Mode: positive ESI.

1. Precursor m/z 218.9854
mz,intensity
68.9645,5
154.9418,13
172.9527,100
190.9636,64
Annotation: Reads as inorganic or metal-containing ion. tR 34.0 min.

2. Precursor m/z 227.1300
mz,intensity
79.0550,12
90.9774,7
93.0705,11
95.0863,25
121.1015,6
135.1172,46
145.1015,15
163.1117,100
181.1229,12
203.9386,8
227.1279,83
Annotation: C12H19O4+; most likely C12H18O4 as [M+H]+. No structure assigned. tR 34.0 min.
Peaks:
79.0550 = C6H7+
93.0705 = C7H9+
95.0863 = C7H11+
121.1015 = C9H13+
135.1172 = C10H15+
145.1015 = C11H13+
181.1229 = C11H17O2+
227.1279 = C12H19O4+ (precursor)

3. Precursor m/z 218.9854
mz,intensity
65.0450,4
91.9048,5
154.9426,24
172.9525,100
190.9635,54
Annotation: Reads as inorganic or metal-containing ion. tR 34.0 min.

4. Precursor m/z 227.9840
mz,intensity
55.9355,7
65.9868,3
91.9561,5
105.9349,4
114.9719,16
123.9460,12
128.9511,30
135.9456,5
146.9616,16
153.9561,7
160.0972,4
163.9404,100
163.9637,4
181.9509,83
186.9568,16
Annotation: Reads as inorganic or metal-containing ion. tR 34.0 min.

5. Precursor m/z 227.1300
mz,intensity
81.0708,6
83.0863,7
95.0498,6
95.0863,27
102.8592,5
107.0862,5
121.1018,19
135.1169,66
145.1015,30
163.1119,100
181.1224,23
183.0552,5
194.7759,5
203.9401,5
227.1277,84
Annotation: C12H19O4+; most likely C12H18O4 as [M+H]+. No structure assigned. tR 34.0 min.
Peaks:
81.0708 = C6H9+
83.0863 = C6H11+
95.0498 = C6H7O+
95.0863 = C7H11+
107.0862 = C8H11+
121.1018 = C9H13+
135.1169 = C10H15+
145.1015 = C11H13+
163.1119 = C11H15O+
181.1224 = C11H17O2+
227.1277 = C12H19O4+ (precursor)

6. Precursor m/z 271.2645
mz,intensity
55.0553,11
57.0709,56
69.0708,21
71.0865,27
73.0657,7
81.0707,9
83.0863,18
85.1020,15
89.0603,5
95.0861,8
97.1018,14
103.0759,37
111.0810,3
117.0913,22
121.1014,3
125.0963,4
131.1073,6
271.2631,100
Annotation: Fragments with one fitting formula: 131.1073 C7H15O2+, 117.0913 C6H13O2+, 103.0759 C5H11O2+, 97.1018 C7H13+, 89.0603 C4H9O2+, 85.1020 C6H13+, 83.0863 C6H11+, 73.0657 C4H9O+, 71.0865 C5H11+. tR 34.0 min.

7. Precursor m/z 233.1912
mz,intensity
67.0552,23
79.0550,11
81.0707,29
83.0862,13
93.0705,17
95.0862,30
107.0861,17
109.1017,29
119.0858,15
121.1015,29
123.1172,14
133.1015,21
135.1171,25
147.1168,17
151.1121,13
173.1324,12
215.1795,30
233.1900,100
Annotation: Composition C16H25O+; not identified further. tR 34.0 min.
Peaks:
67.0552 = C5H7+
79.0550 = C6H7+
81.0707 = C6H9+
83.0862 = C6H11+
93.0705 = C7H9+
95.0862 = C7H11+
107.0861 = C8H11+
109.1017 = C8H13+
119.0858 = C9H11+
121.1015 = C9H13+
123.1172 = C9H15+
133.1015 = C10H13+
135.1171 = C10H15+
147.1168 = C11H15+
151.1121 = C10H15O+
233.1900 = C16H25O+ (precursor)

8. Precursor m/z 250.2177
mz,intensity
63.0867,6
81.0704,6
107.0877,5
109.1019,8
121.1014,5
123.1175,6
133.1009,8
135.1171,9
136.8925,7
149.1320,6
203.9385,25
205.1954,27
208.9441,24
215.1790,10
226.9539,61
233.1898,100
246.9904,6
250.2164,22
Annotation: Composition C16H28NO+; not identified further. Another ion of the same compound would help confirm this. tR 34.0 min.

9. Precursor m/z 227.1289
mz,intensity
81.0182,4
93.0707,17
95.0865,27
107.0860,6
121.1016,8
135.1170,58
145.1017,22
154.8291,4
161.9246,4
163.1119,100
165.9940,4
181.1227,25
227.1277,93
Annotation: C12H19O4+; most likely C12H18O4 as [M+H]+. No structure assigned. tR 34.0 min.
Peaks:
93.0707 = C7H9+
95.0865 = C7H11+
107.0860 = C8H11+
121.1016 = C9H13+
135.1170 = C10H15+
145.1017 = C11H13+
163.1119 = C11H15O+
181.1227 = C11H17O2+
227.1277 = C12H19O4+ (precursor)

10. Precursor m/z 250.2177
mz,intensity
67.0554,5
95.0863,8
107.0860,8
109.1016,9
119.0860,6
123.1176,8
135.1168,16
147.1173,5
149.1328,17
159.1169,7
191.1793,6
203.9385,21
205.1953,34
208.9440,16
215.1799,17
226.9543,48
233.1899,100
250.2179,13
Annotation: Composition C16H28NO+; not identified further. Another ion of the same compound would help confirm this. tR 34.1 min.

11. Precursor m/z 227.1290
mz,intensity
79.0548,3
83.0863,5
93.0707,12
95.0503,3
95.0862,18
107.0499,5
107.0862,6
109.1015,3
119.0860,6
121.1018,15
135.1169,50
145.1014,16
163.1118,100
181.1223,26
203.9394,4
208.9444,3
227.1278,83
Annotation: C12H19O4+; most likely C12H18O4 as [M+H]+. No structure assigned. tR 34.1 min.
Peaks:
83.0863 = C6H11+
93.0707 = C7H9+
95.0862 = C7H11+
107.0499 = C7H7O+
107.0862 = C8H11+
119.0860 = C9H11+
121.1018 = C9H13+
135.1169 = C10H15+
145.1014 = C11H13+
163.1118 = C11H15O+
227.1278 = C12H19O4+ (precursor)

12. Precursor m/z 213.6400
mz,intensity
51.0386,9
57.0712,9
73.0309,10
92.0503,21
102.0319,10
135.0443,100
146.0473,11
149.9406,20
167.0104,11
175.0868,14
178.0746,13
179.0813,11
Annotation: Unassigned. tR 34.1 min.

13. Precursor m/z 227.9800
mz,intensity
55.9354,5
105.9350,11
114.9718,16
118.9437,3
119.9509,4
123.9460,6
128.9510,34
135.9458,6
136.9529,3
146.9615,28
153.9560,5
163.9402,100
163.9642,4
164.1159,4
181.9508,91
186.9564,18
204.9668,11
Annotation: Reads as inorganic or metal-containing ion. tR 34.1 min.

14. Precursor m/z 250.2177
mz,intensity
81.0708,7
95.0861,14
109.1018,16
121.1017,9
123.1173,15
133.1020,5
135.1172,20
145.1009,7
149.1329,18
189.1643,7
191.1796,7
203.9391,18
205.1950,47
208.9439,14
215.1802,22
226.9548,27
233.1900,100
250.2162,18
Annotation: Composition C16H28NO+; not identified further. tR 34.1 min.

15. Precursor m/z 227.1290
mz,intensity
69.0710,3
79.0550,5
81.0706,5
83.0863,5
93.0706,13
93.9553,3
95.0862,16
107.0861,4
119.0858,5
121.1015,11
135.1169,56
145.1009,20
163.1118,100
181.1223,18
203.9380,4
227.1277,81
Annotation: C12H19O4+; most likely C12H18O4 as [M+H]+. No structure assigned. tR 34.1 min.
Peaks:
79.0550 = C6H7+
81.0706 = C6H9+
83.0863 = C6H11+
93.0706 = C7H9+
95.0862 = C7H11+
119.0858 = C9H11+
121.1015 = C9H13+
135.1169 = C10H15+
163.1118 = C11H15O+
227.1277 = C12H19O4+ (precursor)

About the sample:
Organism: Streptomyces coelicolor
Acquired on: Diones UltiMate 3000
Preparation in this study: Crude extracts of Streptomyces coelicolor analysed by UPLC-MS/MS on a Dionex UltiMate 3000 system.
Study: Streptomyces data August 2019
MassIVE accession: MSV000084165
